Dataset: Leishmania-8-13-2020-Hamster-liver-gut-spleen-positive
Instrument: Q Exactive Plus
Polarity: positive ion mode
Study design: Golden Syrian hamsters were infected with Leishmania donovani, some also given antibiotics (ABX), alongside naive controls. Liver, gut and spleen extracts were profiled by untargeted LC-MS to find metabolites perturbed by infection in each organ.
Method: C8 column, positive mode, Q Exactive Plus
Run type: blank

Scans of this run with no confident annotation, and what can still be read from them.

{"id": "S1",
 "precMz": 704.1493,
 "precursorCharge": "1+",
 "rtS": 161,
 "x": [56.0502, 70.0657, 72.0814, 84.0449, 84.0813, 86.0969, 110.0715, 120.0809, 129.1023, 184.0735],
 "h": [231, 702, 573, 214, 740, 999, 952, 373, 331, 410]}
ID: Low-mass fragments fit 120.0809 C8H10N+, 110.0715 C5H8N3+, 86.0969 C5H12N+, 84.0813 C5H10N+, 84.0449 C4H6NO+, 72.0814 C4H10N+, 70.0657 C4H8N+, 56.0502 C3H6N+. Commonly read as 120.0809 (phenylalanine immonium), 110.0715 (histidine immonium), 84.0813 (lysine or pipecolate immonium), though other structures fit.

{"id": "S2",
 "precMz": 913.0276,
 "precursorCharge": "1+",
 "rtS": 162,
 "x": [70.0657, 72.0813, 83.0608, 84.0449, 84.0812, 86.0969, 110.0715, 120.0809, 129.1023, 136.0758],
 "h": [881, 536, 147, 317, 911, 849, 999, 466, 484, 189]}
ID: Low-mass fragments fit 120.0809 C8H10N+, 110.0715 C5H8N3+, 86.0969 C5H12N+, 84.0812 C5H10N+, 84.0449 C4H6NO+, 83.0608 C4H7N2+, 72.0813 C4H10N+, 70.0657 C4H8N+. Commonly read as 120.0809 (phenylalanine immonium), 110.0715 (histidine immonium), 84.0812 (lysine or pipecolate immonium), though other structures fit.

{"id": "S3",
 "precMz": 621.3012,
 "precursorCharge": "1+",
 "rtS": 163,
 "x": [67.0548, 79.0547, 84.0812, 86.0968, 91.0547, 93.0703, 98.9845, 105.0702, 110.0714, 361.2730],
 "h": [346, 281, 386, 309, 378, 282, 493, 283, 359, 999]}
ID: Low-mass fragments fit 110.0714 C5H8N3+, 105.0702 C8H9+, 93.0703 C7H9+, 91.0547 C7H7+, 86.0968 C5H12N+, 84.0812 C5H10N+, 79.0547 C6H7+, 67.0548 C5H7+. Commonly read as 110.0714 (histidine immonium), 91.0547 (benzyl or tropylium), 86.0968 (leucine or isoleucine immonium), though other structures fit.

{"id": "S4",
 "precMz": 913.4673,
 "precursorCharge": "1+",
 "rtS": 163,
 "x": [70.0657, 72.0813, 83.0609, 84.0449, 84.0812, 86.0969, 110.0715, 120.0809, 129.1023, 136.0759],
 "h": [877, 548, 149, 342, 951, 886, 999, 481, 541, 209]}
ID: Low-mass fragments fit 120.0809 C8H10N+, 110.0715 C5H8N3+, 86.0969 C5H12N+, 84.0812 C5H10N+, 84.0449 C4H6NO+, 83.0609 C4H7N2+, 72.0813 C4H10N+, 70.0657 C4H8N+. Commonly read as 120.0809 (phenylalanine immonium), 110.0715 (histidine immonium), 84.0812 (lysine or pipecolate immonium), though other structures fit.

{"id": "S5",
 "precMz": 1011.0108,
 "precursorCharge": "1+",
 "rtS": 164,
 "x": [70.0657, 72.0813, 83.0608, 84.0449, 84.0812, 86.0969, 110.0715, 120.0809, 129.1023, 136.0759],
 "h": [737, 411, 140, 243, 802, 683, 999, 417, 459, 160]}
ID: Low-mass fragments fit 120.0809 C8H10N+, 110.0715 C5H8N3+, 86.0969 C5H12N+, 84.0812 C5H10N+, 84.0449 C4H6NO+, 83.0608 C4H7N2+, 72.0813 C4H10N+, 70.0657 C4H8N+. Commonly read as 120.0809 (phenylalanine immonium), 110.0715 (histidine immonium), 84.0812 (lysine or pipecolate immonium), though other structures fit.

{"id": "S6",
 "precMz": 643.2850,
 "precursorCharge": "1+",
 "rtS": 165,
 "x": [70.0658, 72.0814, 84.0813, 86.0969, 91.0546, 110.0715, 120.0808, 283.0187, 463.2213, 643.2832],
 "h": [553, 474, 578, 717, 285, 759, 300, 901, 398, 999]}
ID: Low-mass fragments fit 120.0808 C8H10N+, 110.0715 C5H8N3+, 91.0546 C7H7+, 86.0969 C5H12N+, 84.0813 C5H10N+, 72.0814 C4H10N+, 70.0658 C4H8N+. Commonly read as 120.0808 (phenylalanine immonium), 110.0715 (histidine immonium), 91.0546 (benzyl or tropylium), though other structures fit.

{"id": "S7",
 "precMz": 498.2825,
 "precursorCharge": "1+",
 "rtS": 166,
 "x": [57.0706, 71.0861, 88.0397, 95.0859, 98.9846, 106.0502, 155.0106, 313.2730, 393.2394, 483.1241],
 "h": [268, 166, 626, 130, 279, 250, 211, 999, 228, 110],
 "annotation": ["C4H9+", "C5H11+", "C3H6NO2+", "C7H11+", "H4O4P+", "C3H8NO3+", "C3H8O5P+", "", "C19H38O6P+", ""]}
ID: Composition C22H45NO9P+; not identified further. Likely class: Glycerophospholipids.

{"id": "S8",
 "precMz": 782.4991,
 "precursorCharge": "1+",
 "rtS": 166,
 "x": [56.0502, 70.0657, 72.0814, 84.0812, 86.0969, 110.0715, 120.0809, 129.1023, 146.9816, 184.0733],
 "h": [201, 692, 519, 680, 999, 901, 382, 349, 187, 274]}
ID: Low-mass fragments fit 120.0809 C8H10N+, 110.0715 C5H8N3+, 86.0969 C5H12N+, 84.0812 C5H10N+, 72.0814 C4H10N+, 70.0657 C4H8N+, 56.0502 C3H6N+. Commonly read as 120.0809 (phenylalanine immonium), 110.0715 (histidine immonium), 84.0812 (lysine or pipecolate immonium), though other structures fit.

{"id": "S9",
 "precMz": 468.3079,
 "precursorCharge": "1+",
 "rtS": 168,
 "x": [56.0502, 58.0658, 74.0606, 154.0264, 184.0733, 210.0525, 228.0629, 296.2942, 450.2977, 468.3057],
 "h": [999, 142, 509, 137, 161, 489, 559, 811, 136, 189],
 "annotation": ["C3H6N+", "C3H8N+", "C3H8NO+", "C3H9NO4P+", "C5H15NO4P+", "C6H13NO5P+", "C6H15NO6P+", "C19H38NO+", "C22H45NO6P+", "C22H47NO7P+ (precursor)"]}
ID: Composition C22H47NO7P+; not identified further. A better scan would help confirm this.

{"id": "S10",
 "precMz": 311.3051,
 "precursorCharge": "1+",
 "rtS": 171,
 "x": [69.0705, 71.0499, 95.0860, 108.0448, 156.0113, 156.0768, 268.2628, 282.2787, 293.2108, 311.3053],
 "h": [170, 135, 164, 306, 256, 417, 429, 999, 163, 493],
 "annotation": ["C5H9+", "C4H7O+", "C7H11+", "", "", "", "", "C18H36NO+", "", "C19H39N2O+ (precursor)"]}
ID: Ion formula probably C19H39N2O+. This ion alone may not settle the call.

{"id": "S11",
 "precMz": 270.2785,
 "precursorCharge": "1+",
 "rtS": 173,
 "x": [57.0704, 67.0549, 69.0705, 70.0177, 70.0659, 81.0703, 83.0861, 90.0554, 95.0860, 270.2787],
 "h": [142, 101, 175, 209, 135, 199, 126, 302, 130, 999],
 "annotation": ["C4H9+", "C5H7+", "C5H9+", "", "C4H8N+", "C6H9+", "C6H11+", "", "C7H11+", "C17H36NO+ (precursor)"]}
ID: Ion formula probably C17H36NO+.

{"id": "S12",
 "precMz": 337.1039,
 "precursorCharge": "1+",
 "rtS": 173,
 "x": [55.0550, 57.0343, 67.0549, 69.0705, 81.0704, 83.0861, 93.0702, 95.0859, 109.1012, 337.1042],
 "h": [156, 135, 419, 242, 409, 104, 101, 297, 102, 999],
 "annotation": ["C4H7+", "C3H5O+", "C5H7+", "C5H9+", "C6H9+", "C6H11+", "C7H9+", "C7H11+", "C8H13+", "C18H18NaO5+ (precursor)"]}
ID: Likely formula C18H18O5 ([M+Na]+, ion C18H18NaO5+).

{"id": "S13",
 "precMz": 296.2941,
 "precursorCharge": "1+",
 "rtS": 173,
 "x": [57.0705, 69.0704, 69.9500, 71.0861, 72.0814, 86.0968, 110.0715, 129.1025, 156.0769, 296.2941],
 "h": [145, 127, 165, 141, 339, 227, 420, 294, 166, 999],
 "annotation": ["C4H9+", "C5H9+", "", "C5H11+", "C4H10N+", "C5H12N+", "", "", "", "C19H38NO+ (precursor)"]}
ID: Ion formula probably C19H38NO+.

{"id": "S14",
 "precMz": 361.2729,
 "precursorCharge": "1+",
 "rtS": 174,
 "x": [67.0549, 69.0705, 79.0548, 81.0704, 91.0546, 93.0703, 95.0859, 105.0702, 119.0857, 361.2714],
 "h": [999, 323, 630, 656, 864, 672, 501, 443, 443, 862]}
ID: Low-mass fragments fit 119.0857 C9H11+, 105.0702 C8H9+, 95.0859 C7H11+, 93.0703 C7H9+, 91.0546 C7H7+, 81.0704 C6H9+, 79.0548 C6H7+, 69.0705 C5H9+, 67.0549 C5H7+. Commonly read as 91.0546 (benzyl or tropylium), though other structures fit.

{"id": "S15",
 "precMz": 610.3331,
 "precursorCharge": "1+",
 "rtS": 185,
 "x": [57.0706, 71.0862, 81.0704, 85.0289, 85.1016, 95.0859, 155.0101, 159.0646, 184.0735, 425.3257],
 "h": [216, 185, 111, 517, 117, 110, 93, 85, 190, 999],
 "annotation": ["C4H9+", "C5H11+", "C6H9+", "C4H5O2+", "C6H13+", "C7H11+", "C3H8O5P+", "", "C5H15NO4P+", "C25H45O5+"]}
ID: A weak lead: PS 22:1;O, C28H52NO11P, [M+H]+.

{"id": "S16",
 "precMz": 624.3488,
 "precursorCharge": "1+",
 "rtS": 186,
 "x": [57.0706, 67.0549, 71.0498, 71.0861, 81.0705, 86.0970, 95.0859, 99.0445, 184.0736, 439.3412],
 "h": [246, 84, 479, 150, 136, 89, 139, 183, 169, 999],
 "annotation": ["C4H9+", "C5H7+", "C4H7O+", "C5H11+", "C6H9+", "C5H12N+", "C7H11+", "C5H7O2+", "C5H15NO4P+", "C26H47O5+"]}
ID: A weak lead: PS 23:1;O, C29H54NO11P, [M+H]+.

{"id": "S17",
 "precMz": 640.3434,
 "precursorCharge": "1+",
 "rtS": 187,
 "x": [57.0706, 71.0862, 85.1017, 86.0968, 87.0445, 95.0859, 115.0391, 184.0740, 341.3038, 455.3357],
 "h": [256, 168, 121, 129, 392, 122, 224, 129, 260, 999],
 "annotation": ["C4H9+", "C5H11+", "C6H13+", "C5H12N+", "C4H7O2+", "C7H11+", "C5H7O3+", "C5H15NO4P+", "", ""]}
ID: Composition C29H55NO12P+; not identified further. Likely class: Glycerophospholipids.

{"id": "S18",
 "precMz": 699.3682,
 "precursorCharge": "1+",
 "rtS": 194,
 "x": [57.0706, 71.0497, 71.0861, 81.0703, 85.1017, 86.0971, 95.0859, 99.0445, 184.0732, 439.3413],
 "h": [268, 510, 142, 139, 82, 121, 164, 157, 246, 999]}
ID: Low-mass fragments fit 99.0445 C5H7O2+, 95.0859 C7H11+, 86.0971 C5H12N+, 85.1017 C6H13+, 81.0703 C6H9+, 71.0861 C5H11+, 71.0497 C4H7O+, 57.0706 C4H9+. Tentative formulas, best first: C34H55N2O13+ (score 0.14, explains 91%).

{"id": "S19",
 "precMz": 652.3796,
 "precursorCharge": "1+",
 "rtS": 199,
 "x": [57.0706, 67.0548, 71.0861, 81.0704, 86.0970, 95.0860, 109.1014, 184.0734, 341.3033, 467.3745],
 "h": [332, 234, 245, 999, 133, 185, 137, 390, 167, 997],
 "annotation": ["C4H9+", "C5H7+", "C5H11+", "C6H9+", "C5H12N+", "C7H11+", "C8H13+", "C5H15NO4P+", "", "C28H51O5+"]}
ID: A weak lead: PS 25:1;O, C31H58NO11P, [M+H]+.

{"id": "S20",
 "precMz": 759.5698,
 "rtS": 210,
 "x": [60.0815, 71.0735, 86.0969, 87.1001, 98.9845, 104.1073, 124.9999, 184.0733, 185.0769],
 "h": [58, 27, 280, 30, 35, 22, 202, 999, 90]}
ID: Low-mass fragments fit 86.0969 C5H12N+, 60.0815 C3H10N+.

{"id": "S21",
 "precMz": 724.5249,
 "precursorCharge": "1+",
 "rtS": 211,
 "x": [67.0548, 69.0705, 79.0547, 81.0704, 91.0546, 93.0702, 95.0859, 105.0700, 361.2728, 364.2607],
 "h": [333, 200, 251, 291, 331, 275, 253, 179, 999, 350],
 "annotation": ["C5H7+", "C5H9+", "C6H7+", "C6H9+", "C7H7+", "C7H9+", "C7H11+", "C8H9+", "", "C18H39NO4P+"]}
ID: Composition C41H75NO7P+; not identified further. Likely class: Glycerophospholipids.

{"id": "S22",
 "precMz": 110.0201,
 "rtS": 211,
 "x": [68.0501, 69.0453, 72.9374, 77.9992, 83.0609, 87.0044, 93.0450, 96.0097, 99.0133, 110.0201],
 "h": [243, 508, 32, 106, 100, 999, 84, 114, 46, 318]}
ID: No annotation.

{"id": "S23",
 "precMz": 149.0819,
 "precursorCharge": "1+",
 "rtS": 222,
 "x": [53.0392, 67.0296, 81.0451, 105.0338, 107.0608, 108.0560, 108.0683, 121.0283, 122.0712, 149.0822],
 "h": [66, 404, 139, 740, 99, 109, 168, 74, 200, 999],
 "annotation": ["C4H5+", "C3H3N2+", "C4H5N2+", "", "C6H7N2+", "C5H6N3+", "C6H8N2+•", "", "C6H8N3+", "C7H9N4+ (precursor)"]}
ID: Likely formula C7H8N4 ([M+H]+, ion C7H9N4+).
Candidates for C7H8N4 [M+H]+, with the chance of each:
5,7-dimethyl-[1,2,4]triazolo[1,5-a]pyrimidine, Cc1cc(C)n2ncnc2n1, p=0.08
5,7-Dimethyl-[1,2,4]triazolo[4,3-a]pyrimidine, Cc1cc(C)n2cnnc2n1, p=0.03
something else, p=0.89

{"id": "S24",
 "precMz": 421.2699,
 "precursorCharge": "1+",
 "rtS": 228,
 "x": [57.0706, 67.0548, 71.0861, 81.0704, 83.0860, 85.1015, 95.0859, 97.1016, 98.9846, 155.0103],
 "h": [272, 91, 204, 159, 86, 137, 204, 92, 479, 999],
 "annotation": ["C4H9+", "C5H7+", "C5H11+", "C6H9+", "C6H11+", "C6H13+", "C7H11+", "C7H13+", "H4O4P+", "C3H8O5P+"]}
ID: Ion formula probably C21H42O6P+. Likely class: Glycerophospholipids.
Candidates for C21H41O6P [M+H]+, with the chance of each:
CPA(18:0/0:0), CCCCCCCCCCCCCCCCCC(=O)OCC1COP(=O)(O)O1, p=0.41
something else, p=0.59

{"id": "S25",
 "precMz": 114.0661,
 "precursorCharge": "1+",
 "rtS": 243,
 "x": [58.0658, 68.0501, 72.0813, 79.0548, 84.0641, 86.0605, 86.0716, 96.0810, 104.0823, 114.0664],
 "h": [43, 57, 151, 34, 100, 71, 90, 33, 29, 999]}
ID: Composition C4H8N3O+; not identified further. A better scan would help confirm this.

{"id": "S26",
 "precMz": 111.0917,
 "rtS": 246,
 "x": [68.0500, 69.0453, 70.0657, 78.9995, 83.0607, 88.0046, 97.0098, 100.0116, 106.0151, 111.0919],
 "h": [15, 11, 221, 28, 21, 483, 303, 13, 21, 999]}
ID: Ion formula probably C6H11N2+. This ion alone may not settle the call.

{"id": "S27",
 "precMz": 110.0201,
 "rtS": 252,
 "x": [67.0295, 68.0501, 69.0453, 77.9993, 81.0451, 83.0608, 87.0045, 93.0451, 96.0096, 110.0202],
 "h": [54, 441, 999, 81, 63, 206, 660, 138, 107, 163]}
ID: No confident match or formula.

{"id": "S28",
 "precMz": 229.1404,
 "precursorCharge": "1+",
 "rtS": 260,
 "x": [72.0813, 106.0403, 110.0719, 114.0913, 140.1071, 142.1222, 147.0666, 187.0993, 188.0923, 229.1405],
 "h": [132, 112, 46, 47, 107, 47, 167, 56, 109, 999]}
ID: No confident match or formula.

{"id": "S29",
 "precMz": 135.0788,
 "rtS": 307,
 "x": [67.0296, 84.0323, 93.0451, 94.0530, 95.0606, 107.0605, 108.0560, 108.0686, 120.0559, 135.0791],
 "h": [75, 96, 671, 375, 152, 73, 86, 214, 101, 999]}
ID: Neutral losses: HCN to 108.0686. Low-mass fragments fit 120.0559 C6H6N3+, 108.0560 C5H6N3+, 107.0605 C6H7N2+, 95.0606 C5H7N2+, 93.0451 C5H5N2+, 67.0296 C3H3N2+.

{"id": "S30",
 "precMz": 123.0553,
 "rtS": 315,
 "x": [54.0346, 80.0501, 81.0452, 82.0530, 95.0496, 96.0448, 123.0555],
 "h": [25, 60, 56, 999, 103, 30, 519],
 "annotation": ["", "C5H6N+", "C4H5N2+", "", "", "", "C6H7N2O+ (precursor)"]}
ID: [M+H]+ of C6H6N2O, probably Nicotinamide, NC(=O)c1cccnc1. Likely class: Pyridines and derivatives.
Candidates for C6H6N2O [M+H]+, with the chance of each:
Nicotinamide, NC(=O)c1cccnc1, p=0.90
something else, p=0.10

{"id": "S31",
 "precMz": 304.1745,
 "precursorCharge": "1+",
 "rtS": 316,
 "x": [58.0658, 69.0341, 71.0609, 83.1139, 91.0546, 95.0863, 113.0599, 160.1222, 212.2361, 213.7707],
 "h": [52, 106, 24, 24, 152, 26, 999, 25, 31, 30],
 "annotation": ["", "C4H5O+", "", "", "C7H7+", "", "C6H9O2+", "", "", ""]}
ID: [M+NH4]+ of C14H22O6, probably C=C(C)C(=O)OCCOCCOCCOC(=O)C(=C)C. Likely class: Carboxylic acids and derivatives.
Candidates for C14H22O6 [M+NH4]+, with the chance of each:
C=C(C)C(=O)OCCOCCOCCOC(=O)C(=C)C, p=0.75
something else, p=0.25

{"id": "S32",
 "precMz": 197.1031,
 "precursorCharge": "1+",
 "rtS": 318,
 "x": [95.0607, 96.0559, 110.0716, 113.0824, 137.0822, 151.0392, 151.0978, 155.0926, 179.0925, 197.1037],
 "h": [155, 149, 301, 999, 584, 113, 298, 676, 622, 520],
 "annotation": ["C5H7N2+", "C4H6N3+", "C5H8N3+", "C4H9N4+", "C6H9N4+", "", "C7H11N4+", "C6H11N4O+", "C8H11N4O+", "C8H13N4O2+ (precursor)"]}
ID: Ion formula probably C8H13N4O2+.

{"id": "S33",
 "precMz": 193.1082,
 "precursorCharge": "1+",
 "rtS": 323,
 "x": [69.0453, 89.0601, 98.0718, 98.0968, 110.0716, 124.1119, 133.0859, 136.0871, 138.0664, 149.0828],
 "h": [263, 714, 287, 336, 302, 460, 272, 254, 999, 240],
 "annotation": ["C3H5N2+", "", "C4H8N3+", "C6H12N+", "C5H8N3+", "", "", "C7H10N3+", "C6H8N3O+", "C7H9N4+"]}
ID: Ion formula probably C9H13N4O+. This spectrum alone may not be enough to confirm it.
Candidates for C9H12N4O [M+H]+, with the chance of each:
C=CC(=O)NCc1cnc(C)nc1N (in silico), p=0.11
something else, p=0.89

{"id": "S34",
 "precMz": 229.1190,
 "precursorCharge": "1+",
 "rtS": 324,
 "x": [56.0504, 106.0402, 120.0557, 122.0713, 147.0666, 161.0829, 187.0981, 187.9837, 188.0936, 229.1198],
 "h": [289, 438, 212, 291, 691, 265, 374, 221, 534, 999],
 "annotation": ["C3H6N+", "C5H4N3+", "C6H6N3+", "C6H8N3+", "C7H7N4+", "C8H9N4+", "C10H11N4+", "", "C9H10N5+", "C11H13N6+ (precursor)"]}
ID: Ion formula probably C11H13N6+.
